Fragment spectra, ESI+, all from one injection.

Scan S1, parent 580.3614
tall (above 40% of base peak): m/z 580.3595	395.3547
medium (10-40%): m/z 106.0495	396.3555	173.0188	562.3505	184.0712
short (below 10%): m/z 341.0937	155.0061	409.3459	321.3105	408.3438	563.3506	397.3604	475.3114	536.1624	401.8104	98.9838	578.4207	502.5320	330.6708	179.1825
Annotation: Precursor loses H2O to 562.3505. Fragments with one fitting formula: 106.0495 C3H8NO3+. No formula scored well. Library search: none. Retention 10.4 min.

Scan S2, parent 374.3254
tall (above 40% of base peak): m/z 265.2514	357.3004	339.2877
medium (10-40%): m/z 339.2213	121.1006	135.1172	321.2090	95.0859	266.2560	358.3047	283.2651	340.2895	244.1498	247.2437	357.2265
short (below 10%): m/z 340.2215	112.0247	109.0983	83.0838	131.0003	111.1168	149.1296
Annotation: The ion is C21H44NO4+. A better scan would help confirm this. Retention 10.5 min.

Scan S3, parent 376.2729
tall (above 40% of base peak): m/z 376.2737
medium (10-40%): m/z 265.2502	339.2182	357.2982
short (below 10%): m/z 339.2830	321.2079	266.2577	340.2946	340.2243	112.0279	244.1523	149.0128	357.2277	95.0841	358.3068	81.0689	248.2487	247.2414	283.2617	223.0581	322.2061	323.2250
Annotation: Precursor loses HCl to 340.2946. Fragments with one fitting formula: 95.0841 C7H11+, 81.0689 C6H9+. No formula scored well. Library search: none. Retention 10.5 min.

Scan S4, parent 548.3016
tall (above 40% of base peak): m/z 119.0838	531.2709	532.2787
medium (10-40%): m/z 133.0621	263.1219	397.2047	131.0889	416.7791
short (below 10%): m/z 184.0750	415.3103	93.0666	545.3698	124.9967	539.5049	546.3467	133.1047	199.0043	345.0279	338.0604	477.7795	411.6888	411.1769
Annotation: Ion C33H42NO6+, likely [M+NH4]+ of C33H38O6; structure open. A better scan would help confirm this. Retention 10.6 min.
Peak formulas, by exact mass: 119.0838 = C9H11+; 184.0750 = C12H10NO+; 411.1769 = C24H27O6+; 531.2709 = C33H39O6+ loss of NH3; 532.2787 = C33H40O6+•

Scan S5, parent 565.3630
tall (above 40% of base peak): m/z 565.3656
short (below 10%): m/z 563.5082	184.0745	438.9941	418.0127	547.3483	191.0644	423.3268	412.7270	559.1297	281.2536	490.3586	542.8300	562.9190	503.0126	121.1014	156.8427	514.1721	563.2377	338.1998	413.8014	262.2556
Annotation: Precursor loses H2O to 547.3483. Fragments with one fitting formula: 121.1014 C9H13+. No formula scored well. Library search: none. Retention 10.7 min.

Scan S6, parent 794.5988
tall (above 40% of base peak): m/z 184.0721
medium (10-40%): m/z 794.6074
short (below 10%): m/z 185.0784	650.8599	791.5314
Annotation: Probably PC O-38:5, C46H84NO7P, as [M+H]+. Retention 10.8 min.
Peak formulas, by exact mass: 184.0721 = C5H15NO4P+; 794.6074 = precursor

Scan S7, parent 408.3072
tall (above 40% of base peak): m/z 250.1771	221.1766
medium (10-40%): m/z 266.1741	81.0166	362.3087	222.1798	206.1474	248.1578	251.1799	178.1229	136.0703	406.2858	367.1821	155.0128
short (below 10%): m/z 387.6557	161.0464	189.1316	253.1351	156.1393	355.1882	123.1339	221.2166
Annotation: No formula scored well. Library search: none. Retention 10.8 min.

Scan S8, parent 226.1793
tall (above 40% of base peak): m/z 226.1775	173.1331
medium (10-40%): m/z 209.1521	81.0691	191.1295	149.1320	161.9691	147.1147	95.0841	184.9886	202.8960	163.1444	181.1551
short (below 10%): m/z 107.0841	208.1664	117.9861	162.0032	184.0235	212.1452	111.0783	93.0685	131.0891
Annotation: The ion is C13H24NO2+. Retention 10.8 min.

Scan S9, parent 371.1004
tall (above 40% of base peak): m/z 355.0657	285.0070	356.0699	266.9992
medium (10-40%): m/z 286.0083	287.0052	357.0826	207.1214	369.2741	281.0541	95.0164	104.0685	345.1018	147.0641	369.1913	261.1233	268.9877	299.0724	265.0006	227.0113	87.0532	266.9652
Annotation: Reads as siloxane background ion. A better scan would help confirm this. Retention 11.0 min.

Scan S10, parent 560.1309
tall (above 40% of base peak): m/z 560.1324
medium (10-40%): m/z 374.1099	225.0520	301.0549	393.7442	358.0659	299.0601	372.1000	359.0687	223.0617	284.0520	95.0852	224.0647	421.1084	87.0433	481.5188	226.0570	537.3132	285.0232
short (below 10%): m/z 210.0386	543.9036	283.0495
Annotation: Fragments with one fitting formula: 95.0852 C7H11+, 87.0433 C4H7O2+. No formula scored well. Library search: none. Retention 11.0 min.

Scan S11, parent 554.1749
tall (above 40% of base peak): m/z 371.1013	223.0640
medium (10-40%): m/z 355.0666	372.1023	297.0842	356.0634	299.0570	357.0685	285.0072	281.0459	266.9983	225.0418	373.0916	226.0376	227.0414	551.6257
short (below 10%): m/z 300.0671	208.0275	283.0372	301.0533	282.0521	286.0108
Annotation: Reads as siloxane background ion. Retention 11.0 min.

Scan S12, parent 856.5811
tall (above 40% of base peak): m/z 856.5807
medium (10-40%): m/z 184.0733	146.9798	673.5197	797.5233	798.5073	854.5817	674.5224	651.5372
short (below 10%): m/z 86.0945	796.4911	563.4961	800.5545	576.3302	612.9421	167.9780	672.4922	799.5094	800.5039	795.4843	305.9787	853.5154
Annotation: Best ion formula, uncertain: C48H84NNaO8P+. Retention 11.1 min.

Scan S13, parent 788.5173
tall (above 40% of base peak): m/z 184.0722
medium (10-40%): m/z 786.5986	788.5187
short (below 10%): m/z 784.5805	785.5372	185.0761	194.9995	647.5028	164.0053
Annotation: Best ion formula, uncertain: C45H75NO8P+. Retention 11.1 min.
Peak formulas, by exact mass: 184.0722 = C5H15NO4P+; 647.5028 = C43H67O4+; 788.5187 = precursor

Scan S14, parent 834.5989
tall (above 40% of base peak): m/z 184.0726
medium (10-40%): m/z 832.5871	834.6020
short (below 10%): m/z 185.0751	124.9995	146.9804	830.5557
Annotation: Tentatively the lipid PC 40:6 (C48H84NO8P, [M+H]+). A better scan would help confirm this. Retention 11.2 min.
Peak formulas, by exact mass: 124.9995 = C2H6O4P+; 184.0726 = C5H15NO4P+; 834.6020 = precursor

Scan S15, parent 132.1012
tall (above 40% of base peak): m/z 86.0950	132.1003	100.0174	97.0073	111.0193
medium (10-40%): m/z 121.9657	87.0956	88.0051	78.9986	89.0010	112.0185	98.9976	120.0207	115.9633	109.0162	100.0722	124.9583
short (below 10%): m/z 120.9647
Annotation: [M+H]+ of C6H13NO2; a weak lead is Leucine, CC(C)CC(N)C(=O)O or something close to it. Some main peaks are unassigned, so the spectrum may be mixed. Retention 11.2 min.

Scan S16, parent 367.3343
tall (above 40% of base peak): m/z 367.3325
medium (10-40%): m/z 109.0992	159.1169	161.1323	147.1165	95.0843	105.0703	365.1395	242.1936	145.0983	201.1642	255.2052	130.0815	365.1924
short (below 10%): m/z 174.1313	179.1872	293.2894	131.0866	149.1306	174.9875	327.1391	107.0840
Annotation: Best ion formula, uncertain: C27H43+. Retention 11.3 min.

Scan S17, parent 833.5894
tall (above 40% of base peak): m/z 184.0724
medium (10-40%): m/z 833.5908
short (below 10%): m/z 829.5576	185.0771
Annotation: [M+H]+ of PC 40:7, C48H82NO8P. The selected precursor is its M+1 isotope peak. Retention 11.3 min.

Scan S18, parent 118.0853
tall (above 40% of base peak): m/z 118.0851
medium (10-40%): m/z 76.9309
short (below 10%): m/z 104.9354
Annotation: Best ion formula, uncertain: C5H12NO2+. A better scan would help confirm this. Retention 11.4 min.

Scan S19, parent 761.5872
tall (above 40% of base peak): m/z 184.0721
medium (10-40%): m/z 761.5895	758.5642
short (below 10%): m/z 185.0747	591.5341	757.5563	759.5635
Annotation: Probably PC 34:1, C42H82NO8P, as [M+H]+. The selected precursor is its M+1 isotope peak. Retention 11.4 min.

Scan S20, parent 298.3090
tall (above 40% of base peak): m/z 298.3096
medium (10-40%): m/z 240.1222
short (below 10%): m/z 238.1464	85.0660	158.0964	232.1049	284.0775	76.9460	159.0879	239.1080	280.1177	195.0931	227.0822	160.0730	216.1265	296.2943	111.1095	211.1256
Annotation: Best ion formula, uncertain: C19H40NO+. A better scan would help confirm this. Retention 11.7 min.

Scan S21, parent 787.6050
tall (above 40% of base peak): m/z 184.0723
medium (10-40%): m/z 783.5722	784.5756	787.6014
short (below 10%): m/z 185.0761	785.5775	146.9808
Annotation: Best ion formula, uncertain: C44H85NO8P+. Class: Glycerophospholipids. The selected precursor is its M+1 isotope peak. Retention 12.0 min.

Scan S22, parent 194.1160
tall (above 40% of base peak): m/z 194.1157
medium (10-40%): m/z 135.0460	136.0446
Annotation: Best ion formula, uncertain: C11H16NO2+. A better scan would help confirm this. Retention 12.1 min.

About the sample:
Organism: Mus musculus
Acquired on: Bruker impact HD (Q-TOF)
Preparation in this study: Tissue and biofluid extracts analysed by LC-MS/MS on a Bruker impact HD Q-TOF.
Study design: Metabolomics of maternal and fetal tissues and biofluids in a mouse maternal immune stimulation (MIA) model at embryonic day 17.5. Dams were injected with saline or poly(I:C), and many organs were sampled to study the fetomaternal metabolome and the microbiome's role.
Time: embryonic day 17.5
Data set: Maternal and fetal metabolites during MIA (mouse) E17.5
Tags: Microbiome, pregnancy, fetomaternal
